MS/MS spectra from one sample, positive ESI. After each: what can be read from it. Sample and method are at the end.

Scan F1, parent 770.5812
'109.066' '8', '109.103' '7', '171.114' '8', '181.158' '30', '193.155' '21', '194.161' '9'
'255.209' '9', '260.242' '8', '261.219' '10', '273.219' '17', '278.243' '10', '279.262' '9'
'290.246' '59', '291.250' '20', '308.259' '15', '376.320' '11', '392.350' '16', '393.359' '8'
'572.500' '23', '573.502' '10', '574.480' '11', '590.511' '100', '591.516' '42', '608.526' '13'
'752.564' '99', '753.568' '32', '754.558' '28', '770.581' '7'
Fragments: 752.564 C43H78NO9+, 590.511 C37H68NO4+, 290.246 C19H32NO+. A weak lead: HexCer 37:3;O4, C43H79NO10, [M+H]+. tR 8.9 min.

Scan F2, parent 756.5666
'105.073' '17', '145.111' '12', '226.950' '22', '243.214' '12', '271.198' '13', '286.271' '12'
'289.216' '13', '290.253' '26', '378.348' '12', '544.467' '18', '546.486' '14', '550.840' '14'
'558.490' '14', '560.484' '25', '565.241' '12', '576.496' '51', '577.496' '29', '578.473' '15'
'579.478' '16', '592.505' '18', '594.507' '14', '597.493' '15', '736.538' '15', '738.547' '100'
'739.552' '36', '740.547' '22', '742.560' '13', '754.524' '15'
Main product ions: 738.547 C42H76NO9+, 577.496 C40H65O2+, 576.496 C36H66NO4+. A weak lead: HexCer 36:3;O4, C42H77NO10, [M+H]+. tR 9.0 min.

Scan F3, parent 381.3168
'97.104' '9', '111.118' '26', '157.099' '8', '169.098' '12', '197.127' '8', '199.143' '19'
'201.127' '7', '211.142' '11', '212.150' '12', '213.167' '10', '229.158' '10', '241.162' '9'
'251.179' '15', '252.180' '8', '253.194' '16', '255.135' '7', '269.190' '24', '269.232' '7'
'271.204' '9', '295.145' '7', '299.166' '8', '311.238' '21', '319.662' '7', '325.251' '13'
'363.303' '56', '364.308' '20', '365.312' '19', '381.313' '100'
Fragments: 363.303 C27H39+, 311.238 C22H31O+, 269.190 C19H25O+, 111.118 C8H15+. Ion formula probably C27H41O+. tR 7.2 min.

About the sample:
Organism or sample type: Cyanobacteria
MS platform: maXis
Preparation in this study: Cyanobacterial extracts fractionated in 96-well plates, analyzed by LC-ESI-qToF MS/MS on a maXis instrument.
Method: LC-ESI-qToF MS/MS, maXis
Data set: Cyanobacteria
MassIVE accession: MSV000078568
